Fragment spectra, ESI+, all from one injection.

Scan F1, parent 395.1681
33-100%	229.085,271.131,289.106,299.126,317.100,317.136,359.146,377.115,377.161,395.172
Ion C20H27O8+, likely [M+H]+ of C20H26O8; structure open. RT 364 s.
Peak formulas, by exact mass: 229.085: C14H13O3+ | 271.131: C17H19O3+ | 289.106: C16H17O5+ | 299.126: C18H19O4+ (loss of C2H8O4) | 317.100: C17H17O6+ (loss of C3H10O2) | 317.136: C18H21O5+ (loss of C2H6O3) | 359.146: C20H23O6+ (loss of 2 H2O) | 395.172: C20H27O8+ (precursor)

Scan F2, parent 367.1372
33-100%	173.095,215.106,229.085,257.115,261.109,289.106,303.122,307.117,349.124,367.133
Ion C18H23O8+, likely [M+H]+ of C18H22O8; structure open. RT 357 s.
Peak formulas, by exact mass: 173.095: C12H13O+ | 215.106: C14H15O2+ | 229.085: C14H13O3+ | 257.115: C16H17O3+ | 289.106: C16H17O5+ (loss of C2H6O3) | 303.122: C17H19O5+ (loss of CH2O2 + H2O) | 307.117: C16H19O6+ (loss of C2H4O2)

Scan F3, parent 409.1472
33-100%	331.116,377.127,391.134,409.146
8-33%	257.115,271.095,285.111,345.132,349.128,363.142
Ion C20H25O9+, likely [M+H]+ of C20H24O9; structure open. RT 358 s.
Peak formulas, by exact mass: 257.115: C16H17O3+ | 271.095: C16H15O4+ | 285.111: C17H17O4+ | 331.116: C18H19O6+ (loss of C2H6O3) | 345.132: C19H21O6+ (loss of CH2O2 + H2O) | 349.128: C18H21O7+ (loss of C2H4O2) | 363.142: C19H23O7+ (loss of CH2O2) | 409.146: C20H25O9+ (precursor)

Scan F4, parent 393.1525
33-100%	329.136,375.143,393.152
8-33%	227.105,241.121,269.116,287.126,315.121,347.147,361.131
Ion C20H25O8+, likely [M+H]+ of C20H24O8; structure open. RT 358 s.
Peak formulas, by exact mass: 227.105: C15H15O2+ | 241.121: C16H17O2+ | 269.116: C17H17O3+ | 287.126: C17H19O4+ | 315.121: C18H19O5+ (loss of C2H6O3) | 329.136: C19H21O5+ (loss of CH2O2 + H2O) | 347.147: C19H23O6+ (loss of CH2O2) | 375.143: C20H23O7+ (loss of H2O) | 393.152: C20H25O8+ (precursor)

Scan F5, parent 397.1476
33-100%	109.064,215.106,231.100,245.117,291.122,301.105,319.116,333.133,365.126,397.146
Ion C19H25O9+, likely [M+H]+ of C19H24O9; structure open. RT 360 s.
Peak formulas, by exact mass: 109.064: C7H9O+ | 215.106: C14H15O2+ | 231.100: C14H15O3+ | 245.117: C15H17O3+ | 291.122: C16H19O5+ | 301.105: C17H17O5+ (loss of C2H8O4) | 319.116: C17H19O6+ (loss of C2H6O3) | 333.133: C18H21O6+ (loss of CH2O2 + H2O) | 397.146: C19H25O9+ (precursor)

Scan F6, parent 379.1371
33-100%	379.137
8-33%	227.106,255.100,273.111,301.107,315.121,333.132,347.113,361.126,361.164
Ion C19H23O8+, likely [M+H]+ of C19H22O8; structure open. RT 361 s.
Peak formulas, by exact mass: 227.106: C15H15O2+ | 255.100: C16H15O3+ | 273.111: C16H17O4+ | 301.107: C17H17O5+ (loss of C2H6O3) | 315.121: C18H19O5+ (loss of CH2O2 + H2O) | 333.132: C18H21O6+ (loss of CH2O2) | 347.113: C18H19O7+ (loss of CH4O) | 361.126: C19H21O7+ (loss of H2O) | 379.137: C19H23O8+ (precursor)

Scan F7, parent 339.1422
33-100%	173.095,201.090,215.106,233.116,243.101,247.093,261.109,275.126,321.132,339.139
Probably not a sample metabolite as such: calcium adduct ion, CaC17H28O2Cl+. RT 365 s.

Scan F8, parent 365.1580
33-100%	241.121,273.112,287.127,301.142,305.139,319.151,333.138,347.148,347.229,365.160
Ion C19H25O7+, likely [M+H]+ of C19H24O7; structure open. RT 360 s.
Peak formulas, by exact mass: 241.121: C16H17O2+ | 273.112: C16H17O4+ (loss of C3H8O3) | 287.127: C17H19O4+ (loss of C2H6O3) | 301.142: C18H21O4+ (loss of CH2O2 + H2O) | 305.139: C17H21O5+ (loss of C2H4O2) | 347.148: C19H23O6+ (loss of H2O) | 365.160: C19H25O7+ (precursor)

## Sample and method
Source given for the study: environmental samples
Sample: method: laboratory 16; extract: PPL solid-phase extraction; material: algae extract 5% in marine DOM
Data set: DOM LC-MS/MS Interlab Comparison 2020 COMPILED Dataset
